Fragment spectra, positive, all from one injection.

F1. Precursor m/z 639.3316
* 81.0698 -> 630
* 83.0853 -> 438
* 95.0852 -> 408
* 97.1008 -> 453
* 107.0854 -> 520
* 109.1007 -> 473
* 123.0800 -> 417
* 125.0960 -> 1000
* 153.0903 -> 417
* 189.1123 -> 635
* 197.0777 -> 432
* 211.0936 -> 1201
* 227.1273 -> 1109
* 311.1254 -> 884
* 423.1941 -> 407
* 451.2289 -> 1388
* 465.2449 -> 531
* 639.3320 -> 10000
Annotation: Ion formula probably C31H52NaO12+. RT = 6.0 min.
Peak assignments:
639.3320 C31H52NaO12+ (precursor)
465.2449 C23H38NaO8+
451.2289 C22H36NaO8+
227.1273 C12H19O4+
211.0936 C9H16NaO4+
197.0777 C8H14NaO4+
189.1123 C9H17O4+
153.0903 C9H13O2+
125.0960 C8H13O+
123.0800 C8H11O+
109.1007 C8H13+
107.0854 C8H11+
97.1008 C7H13+
95.0852 C7H11+
83.0853 C6H11+
81.0698 C6H9+

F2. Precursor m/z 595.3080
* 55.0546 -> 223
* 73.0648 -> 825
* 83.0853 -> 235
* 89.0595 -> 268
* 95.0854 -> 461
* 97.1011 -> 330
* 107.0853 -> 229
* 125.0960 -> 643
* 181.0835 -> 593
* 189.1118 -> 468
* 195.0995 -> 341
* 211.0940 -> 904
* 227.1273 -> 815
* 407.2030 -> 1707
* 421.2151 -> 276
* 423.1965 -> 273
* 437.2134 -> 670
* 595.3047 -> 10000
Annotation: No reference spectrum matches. Formula: undetermined. Low-mass fragments fit 125.0960 C8H13O+, 107.0853 C8H11+, 97.1011 C7H13+, 95.0854 C7H11+, 89.0595 C4H9O2+, 83.0853 C6H11+, 73.0648 C4H9O+, 55.0546 C4H7+. Often a marker: 89.0595 (polyethylene glycol unit); isomers are possible. RT = 5.9 min

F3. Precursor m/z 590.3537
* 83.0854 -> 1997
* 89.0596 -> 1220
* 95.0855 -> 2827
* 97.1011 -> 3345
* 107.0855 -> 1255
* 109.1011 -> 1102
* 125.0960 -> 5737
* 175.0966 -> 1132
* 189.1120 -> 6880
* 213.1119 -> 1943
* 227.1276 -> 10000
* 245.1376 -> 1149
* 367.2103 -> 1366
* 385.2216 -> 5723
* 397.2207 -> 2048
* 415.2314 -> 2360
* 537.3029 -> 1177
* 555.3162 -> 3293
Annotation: Ion formula probably C29H52NO11+. RT = 5.9 min.
Peak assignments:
555.3162 C29H47O10+ loss of H2O + NH3
415.2314 C21H35O8+
397.2207 C21H33O7+
385.2216 C20H33O7+
367.2103 C20H31O6+
245.1376 C12H21O5+
227.1276 C12H19O4+
213.1119 C11H17O4+
189.1120 C9H17O4+
175.0966 C8H15O4+
125.0960 C8H13O+
109.1011 C8H13+
107.0855 C8H11+
97.1011 C7H13+
95.0855 C7H11+
89.0596 C4H9O2+
83.0854 C6H11+

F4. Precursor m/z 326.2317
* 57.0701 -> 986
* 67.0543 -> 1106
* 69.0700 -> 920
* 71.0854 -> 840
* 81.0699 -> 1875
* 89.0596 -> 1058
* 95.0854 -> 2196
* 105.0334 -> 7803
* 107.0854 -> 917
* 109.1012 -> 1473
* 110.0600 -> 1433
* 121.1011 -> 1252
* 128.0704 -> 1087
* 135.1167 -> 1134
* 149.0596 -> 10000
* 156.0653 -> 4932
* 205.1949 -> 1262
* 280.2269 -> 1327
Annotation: A weak lead: FA 16:2;O amide of glycine, C18H31NO4, [M+H]+. Estimated probability 0.51. RT = 6.0 min.
Peak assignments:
280.2269 C17H30NO2+ loss of CH2O2
205.1949 C15H25+
156.0653 C7H10NO3+
149.0596 C9H9O2+
135.1167 C10H15+
128.0704 C6H10NO2+
121.1011 C9H13+
110.0600 C6H8NO+
109.1012 C8H13+
107.0854 C8H11+
105.0334 C7H5O+
95.0854 C7H11+
81.0699 C6H9+
71.0854 C5H11+
69.0700 C5H9+
67.0543 C5H7+
57.0701 C4H9+

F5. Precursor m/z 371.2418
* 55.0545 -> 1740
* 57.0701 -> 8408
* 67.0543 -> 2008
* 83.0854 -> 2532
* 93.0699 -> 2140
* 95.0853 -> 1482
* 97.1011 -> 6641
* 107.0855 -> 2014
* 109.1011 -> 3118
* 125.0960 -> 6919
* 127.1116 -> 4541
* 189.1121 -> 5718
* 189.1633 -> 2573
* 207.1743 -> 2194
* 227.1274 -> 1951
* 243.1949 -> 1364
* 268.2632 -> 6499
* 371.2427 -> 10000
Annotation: Ion formula probably C20H35O6+. Estimated probability 0.88. RT = 6.0 min.
Peak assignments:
371.2427 C20H35O6+ (precursor)
243.1949 C14H27O3+
227.1274 C12H19O4+
207.1743 C14H23O+
189.1633 C14H21+
189.1121 C9H17O4+
127.1116 C8H15O+
125.0960 C8H13O+
109.1011 C8H13+
107.0855 C8H11+
97.1011 C7H13+
95.0853 C7H11+
93.0699 C7H9+
83.0854 C6H11+
67.0543 C5H7+
57.0701 C4H9+
55.0545 C4H7+

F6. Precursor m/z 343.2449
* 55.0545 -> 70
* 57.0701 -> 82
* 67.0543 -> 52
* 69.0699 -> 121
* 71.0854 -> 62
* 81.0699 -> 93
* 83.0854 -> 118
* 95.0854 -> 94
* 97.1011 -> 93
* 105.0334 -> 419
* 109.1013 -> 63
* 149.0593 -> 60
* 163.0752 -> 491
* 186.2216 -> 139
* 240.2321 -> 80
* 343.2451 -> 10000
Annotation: The ion is C17H36NaO5+. This ion alone may not settle the call. RT = 6.1 min

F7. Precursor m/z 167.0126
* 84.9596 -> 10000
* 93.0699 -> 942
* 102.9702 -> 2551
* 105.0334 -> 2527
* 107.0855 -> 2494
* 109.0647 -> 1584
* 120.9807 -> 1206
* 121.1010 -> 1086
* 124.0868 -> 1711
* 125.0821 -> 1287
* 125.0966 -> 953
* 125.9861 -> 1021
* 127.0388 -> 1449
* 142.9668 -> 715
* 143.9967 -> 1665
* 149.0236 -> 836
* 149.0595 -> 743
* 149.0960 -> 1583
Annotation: Reads as calcium adduct ion (CaC5H7N2O2+). This scan alone may not settle the call. Estimated probability 0.87. RT = 6.1 min

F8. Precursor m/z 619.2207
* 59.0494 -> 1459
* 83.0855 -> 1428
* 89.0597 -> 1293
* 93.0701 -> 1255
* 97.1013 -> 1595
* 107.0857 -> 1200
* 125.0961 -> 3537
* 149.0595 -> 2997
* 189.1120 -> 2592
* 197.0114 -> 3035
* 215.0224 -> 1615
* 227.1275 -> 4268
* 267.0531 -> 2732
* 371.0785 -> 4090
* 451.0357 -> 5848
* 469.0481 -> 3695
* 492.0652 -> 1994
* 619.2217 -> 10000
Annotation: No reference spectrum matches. Formula: undetermined. Low-mass fragments fit 125.0961 C8H13O+, 107.0857 C8H11+, 97.1013 C7H13+, 93.0701 C7H9+, 89.0597 C4H9O2+, 83.0855 C6H11+, 59.0494 C3H7O+. Often a marker: 89.0597 (polyethylene glycol unit); isomers are possible. RT = 6.0 min

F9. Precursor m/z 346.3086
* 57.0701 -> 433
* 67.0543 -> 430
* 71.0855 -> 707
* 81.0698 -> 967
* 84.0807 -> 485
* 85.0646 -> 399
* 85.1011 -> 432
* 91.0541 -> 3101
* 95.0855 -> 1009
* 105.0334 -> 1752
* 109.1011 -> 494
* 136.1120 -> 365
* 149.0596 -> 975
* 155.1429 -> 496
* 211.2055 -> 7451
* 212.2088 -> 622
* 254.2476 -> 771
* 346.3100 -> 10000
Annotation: Ion C23H40NO+, likely [M]+ of C23H40NO; structure open. Estimated probability 0.75. RT = 6.0 min.
Peak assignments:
346.3100 C23H40NO+ (precursor)
254.2476 C16H32NO+ loss of C7H8
211.2055 C14H27O+
155.1429 C10H19O+
136.1120 C9H14N+
109.1011 C8H13+
105.0334 C7H5O+
95.0855 C7H11+
91.0541 C7H7+
85.1011 C6H13+
85.0646 C5H9O+
84.0807 C5H10N+
81.0698 C6H9+
71.0855 C5H11+
67.0543 C5H7+
57.0701 C4H9+
Possible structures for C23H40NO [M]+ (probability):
CCCCCCCCCC(=O)CCCC[N+](C)(C)Cc1ccccc1 (in silico): 0.19
other: 0.81

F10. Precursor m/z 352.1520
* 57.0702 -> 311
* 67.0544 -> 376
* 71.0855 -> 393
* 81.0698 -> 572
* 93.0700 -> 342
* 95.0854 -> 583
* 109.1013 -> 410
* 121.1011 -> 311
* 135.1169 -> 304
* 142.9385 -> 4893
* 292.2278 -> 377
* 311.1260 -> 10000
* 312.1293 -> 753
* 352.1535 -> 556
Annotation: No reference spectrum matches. Formula: undetermined. Low-mass fragments fit 95.0854 C7H11+, 81.0698 C6H9+. RT = 6.1 min

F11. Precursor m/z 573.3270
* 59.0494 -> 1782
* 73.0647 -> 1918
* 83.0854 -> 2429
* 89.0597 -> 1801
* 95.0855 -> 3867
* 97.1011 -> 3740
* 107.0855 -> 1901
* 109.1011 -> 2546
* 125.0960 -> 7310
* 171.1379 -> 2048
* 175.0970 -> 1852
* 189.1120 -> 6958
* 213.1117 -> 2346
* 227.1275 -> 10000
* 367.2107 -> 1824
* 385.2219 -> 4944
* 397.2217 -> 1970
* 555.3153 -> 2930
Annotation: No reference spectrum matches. Candidate ion formulas, none certain: C29H49O11+ (96% of fragment height); C30H45N4O7+ (91% of fragment height). If C29H49O11+: peaks explained: 555.3153 C29H47O10+, 397.2217 C21H33O7+, 385.2219 C20H33O7+, 367.2107 C20H31O6+, 227.1275 C12H19O4+, 213.1117 C11H17O4+, 189.1120 C9H17O4+, 175.0970 C8H15O4+, 171.1379 C10H19O2+, 125.0960 C8H13O+, 109.1011 C8H13+, 107.0855 C8H11+, 97.1011 C7H13+, 95.0855 C7H11+, 89.0597 C4H9O2+, 83.0854 C6H11+, 73.0647 C4H9O+, 59.0494 C3H7O+. Neutral losses: H2O to 555.3153. RT = 6.0 min

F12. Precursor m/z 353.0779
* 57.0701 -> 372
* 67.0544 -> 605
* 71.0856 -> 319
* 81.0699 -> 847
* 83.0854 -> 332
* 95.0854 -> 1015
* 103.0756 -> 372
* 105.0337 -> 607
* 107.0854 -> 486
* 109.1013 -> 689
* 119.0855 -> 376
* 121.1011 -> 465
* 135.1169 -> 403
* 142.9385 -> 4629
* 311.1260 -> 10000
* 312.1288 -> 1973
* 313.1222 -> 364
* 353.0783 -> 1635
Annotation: Ion formula probably C18H18KO5+. This scan alone may not settle the call. Much of the strong signal is not assigned to this ion. RT = 6.0 min

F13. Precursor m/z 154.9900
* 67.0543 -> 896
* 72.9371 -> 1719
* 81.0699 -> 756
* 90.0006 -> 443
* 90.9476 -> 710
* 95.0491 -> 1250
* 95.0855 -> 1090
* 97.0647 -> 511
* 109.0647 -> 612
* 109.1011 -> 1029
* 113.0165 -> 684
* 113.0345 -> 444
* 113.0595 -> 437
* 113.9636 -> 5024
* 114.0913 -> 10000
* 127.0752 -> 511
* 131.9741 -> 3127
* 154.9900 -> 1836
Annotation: Reads as iron adduct ion (FeC4H7N2O+). This scan alone may not settle the call. Estimated probability 0.94. RT = 5.9 min

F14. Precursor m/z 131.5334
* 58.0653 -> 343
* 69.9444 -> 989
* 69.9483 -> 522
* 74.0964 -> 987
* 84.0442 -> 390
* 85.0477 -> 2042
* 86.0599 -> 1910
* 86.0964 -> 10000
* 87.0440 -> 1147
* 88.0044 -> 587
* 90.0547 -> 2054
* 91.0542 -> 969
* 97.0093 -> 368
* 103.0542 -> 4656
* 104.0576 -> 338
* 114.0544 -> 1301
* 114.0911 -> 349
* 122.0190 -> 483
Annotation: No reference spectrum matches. Formula: undetermined. RT = 6.0 min

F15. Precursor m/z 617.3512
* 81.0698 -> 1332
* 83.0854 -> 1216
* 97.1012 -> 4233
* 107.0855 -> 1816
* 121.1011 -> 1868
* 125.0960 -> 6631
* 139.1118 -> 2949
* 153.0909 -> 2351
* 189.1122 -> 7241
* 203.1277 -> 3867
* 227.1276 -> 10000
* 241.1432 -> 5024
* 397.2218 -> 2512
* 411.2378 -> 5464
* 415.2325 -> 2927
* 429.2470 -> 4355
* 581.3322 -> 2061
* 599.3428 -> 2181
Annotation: Ion formula probably C31H53O12+. RT = 6.0 min.
Peak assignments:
599.3428 C31H51O11+ loss of H2O
581.3322 C31H49O10+ loss of 2 H2O
429.2470 C22H37O8+
415.2325 C21H35O8+
411.2378 C22H35O7+
397.2218 C21H33O7+
241.1432 C13H21O4+
227.1276 C12H19O4+
203.1277 C10H19O4+
189.1122 C9H17O4+
153.0909 C9H13O2+
139.1118 C9H15O+
125.0960 C8H13O+
121.1011 C9H13+
107.0855 C8H11+
97.1012 C7H13+
83.0854 C6H11+
81.0698 C6H9+

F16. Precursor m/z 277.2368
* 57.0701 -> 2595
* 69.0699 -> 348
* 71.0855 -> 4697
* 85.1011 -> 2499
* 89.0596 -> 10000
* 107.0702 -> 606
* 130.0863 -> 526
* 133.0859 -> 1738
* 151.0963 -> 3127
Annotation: Tentatively 2-[2-(2-nonoxyethoxy)ethoxy]ethanol, CCCCCCCCCOCCOCCOCCO (C15H32O4, [M+H]+). Class: Organooxygen compounds. Estimated probability 0.64. RT = 6.1 min.
Peak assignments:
151.0963 C6H15O4+
107.0702 C4H11O3+
85.1011 C6H13+
71.0855 C5H11+
57.0701 C4H9+
Possible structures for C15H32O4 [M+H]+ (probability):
2-[2-(2-nonoxyethoxy)ethoxy]ethanol, CCCCCCCCCOCCOCCOCCO: 0.64
other: 0.36

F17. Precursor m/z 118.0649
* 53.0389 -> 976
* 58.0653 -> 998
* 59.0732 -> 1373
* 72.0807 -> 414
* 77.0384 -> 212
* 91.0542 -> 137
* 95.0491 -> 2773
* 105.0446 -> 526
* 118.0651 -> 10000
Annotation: The ion is C8H8N+. RT = 6.0 min

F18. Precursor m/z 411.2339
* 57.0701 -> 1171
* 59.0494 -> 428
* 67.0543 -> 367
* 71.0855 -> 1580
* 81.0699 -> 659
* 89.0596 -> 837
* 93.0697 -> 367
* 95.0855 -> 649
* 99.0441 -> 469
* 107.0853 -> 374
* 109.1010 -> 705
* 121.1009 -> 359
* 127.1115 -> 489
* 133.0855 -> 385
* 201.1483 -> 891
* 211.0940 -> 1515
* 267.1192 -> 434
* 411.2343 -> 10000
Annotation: Ion formula probably C20H36NaO7+. RT = 6.1 min.
Peak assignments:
411.2343 C20H36NaO7+ (precursor)
267.1192 C12H20NaO5+
211.0940 C9H16NaO4+
201.1483 C11H21O3+
133.0855 C6H13O3+
127.1115 C8H15O+
121.1009 C9H13+
109.1010 C8H13+
107.0853 C8H11+
99.0441 C5H7O2+
95.0855 C7H11+
93.0697 C7H9+
89.0596 C4H9O2+
81.0699 C6H9+
71.0855 C5H11+
67.0543 C5H7+
59.0494 C3H7O+
57.0701 C4H9+

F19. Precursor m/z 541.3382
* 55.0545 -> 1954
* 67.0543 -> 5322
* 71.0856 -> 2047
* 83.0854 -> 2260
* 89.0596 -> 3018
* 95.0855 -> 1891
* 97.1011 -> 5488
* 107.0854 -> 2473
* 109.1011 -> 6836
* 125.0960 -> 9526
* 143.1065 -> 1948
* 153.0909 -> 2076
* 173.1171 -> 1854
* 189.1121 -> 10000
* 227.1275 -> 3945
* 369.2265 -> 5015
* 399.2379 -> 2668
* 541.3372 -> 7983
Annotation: Ion formula probably C29H49O9+. This scan alone may not settle the call. Estimated probability 0.71. RT = 6.1 min.
Peak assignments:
541.3372 C29H49O9+ (precursor)
399.2379 C21H35O7+
369.2265 C20H33O6+
227.1275 C12H19O4+
189.1121 C9H17O4+
173.1171 C9H17O3+
153.0909 C9H13O2+
143.1065 C8H15O2+
125.0960 C8H13O+
109.1011 C8H13+
107.0854 C8H11+
97.1011 C7H13+
95.0855 C7H11+
89.0596 C4H9O2+
83.0854 C6H11+
71.0856 C5H11+
67.0543 C5H7+
55.0545 C4H7+

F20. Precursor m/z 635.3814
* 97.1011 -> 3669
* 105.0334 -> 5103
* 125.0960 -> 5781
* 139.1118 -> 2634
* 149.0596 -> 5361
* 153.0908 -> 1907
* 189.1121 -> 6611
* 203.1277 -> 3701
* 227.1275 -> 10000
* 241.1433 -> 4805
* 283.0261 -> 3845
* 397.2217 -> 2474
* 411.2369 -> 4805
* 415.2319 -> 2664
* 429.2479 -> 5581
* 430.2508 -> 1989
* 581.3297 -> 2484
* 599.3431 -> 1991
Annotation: Ion formula probably C31H56NO12+. What was isolated is the M+1 isotope of that ion. Estimated probability 0.54. RT = 6.0 min

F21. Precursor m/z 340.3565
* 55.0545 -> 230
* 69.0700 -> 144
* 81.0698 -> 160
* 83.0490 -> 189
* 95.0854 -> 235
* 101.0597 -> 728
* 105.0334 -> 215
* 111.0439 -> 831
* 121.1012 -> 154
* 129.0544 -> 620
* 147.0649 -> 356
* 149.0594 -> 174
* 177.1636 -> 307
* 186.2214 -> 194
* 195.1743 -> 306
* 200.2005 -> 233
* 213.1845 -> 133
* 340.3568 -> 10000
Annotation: The ion is C22H46NO+. This scan alone may not settle the call. RT = 6.0 min

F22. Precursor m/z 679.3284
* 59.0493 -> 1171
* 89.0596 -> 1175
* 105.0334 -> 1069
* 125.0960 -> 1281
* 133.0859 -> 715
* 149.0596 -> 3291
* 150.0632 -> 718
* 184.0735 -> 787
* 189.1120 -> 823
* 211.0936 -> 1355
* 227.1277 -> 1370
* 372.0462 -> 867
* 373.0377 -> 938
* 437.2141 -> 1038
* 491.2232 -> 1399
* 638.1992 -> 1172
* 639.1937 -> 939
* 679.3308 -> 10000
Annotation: Ion C33H52NaO13+, likely [M+Na]+ of C33H52O13; structure open. This ion alone may not settle the call. Estimated probability 0.84. RT = 6.0 min.
Peak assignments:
679.3308 C33H52NaO13+ (precursor)
437.2141 C21H34NaO8+
373.0377 C12H14NaO12+
227.1277 C12H19O4+
211.0936 C9H16NaO4+
189.1120 C9H17O4+
184.0735 C9H12O4+•
149.0596 C9H9O2+
133.0859 C6H13O3+
125.0960 C8H13O+
105.0334 C7H5O+
89.0596 C4H9O2+
59.0493 C3H7O+

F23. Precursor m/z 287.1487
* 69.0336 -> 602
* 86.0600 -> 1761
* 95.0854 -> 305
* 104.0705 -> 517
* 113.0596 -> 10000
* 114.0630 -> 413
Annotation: Tentatively C=C(C)C(=O)OCCOCCOCCOC(=O)C(=C)C (C14H22O6, [M+H]+). Estimated probability 0.63. RT = 6.1 min.
Peak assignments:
113.0596 C6H9O2+
69.0336 C4H5O+
Possible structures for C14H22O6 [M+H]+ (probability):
C=C(C)C(=O)OCCOCCOCCOC(=O)C(=C)C: 0.63
other: 0.37

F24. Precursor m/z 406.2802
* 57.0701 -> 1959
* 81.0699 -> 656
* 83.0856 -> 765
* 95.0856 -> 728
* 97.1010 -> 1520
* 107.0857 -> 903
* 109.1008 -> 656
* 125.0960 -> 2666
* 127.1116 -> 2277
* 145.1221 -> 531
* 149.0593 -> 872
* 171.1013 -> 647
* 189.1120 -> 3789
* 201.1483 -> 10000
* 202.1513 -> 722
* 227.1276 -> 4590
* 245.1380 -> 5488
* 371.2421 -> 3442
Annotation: Ion formula probably C20H40NO7+. RT = 6.0 min.
Peak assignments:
371.2421 C20H35O6+ loss of H2O + NH3
245.1380 C12H21O5+
201.1483 C11H21O3+
189.1120 C9H17O4+
171.1013 C9H15O3+
149.0593 C9H9O2+
145.1221 C8H17O2+
127.1116 C8H15O+
125.0960 C8H13O+
109.1008 C8H13+
107.0857 C8H11+
97.1010 C7H13+
95.0856 C7H11+
83.0856 C6H11+
81.0699 C6H9+
57.0701 C4H9+

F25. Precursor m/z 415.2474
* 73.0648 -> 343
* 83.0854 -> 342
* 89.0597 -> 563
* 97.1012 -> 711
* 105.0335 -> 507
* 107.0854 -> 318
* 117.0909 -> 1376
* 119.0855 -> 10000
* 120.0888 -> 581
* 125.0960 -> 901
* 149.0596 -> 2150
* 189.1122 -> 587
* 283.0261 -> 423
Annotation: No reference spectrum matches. Candidate ion formulas, none certain: C25H35O5+ (88% of fragment height). If C25H35O5+: assigned ions: 189.1122 C9H17O4+, 149.0596 C9H9O2+, 125.0960 C8H13O+, 119.0855 C9H11+, 117.0909 C6H13O2+, 105.0335 C7H5O+, 97.1012 C7H13+. RT = 6.0 min

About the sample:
MS platform: Q Exactive
Run type: pooled QC
Method: C18 positive ESI Q Exactive Plus
Title: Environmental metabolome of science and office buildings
Tags: built environment
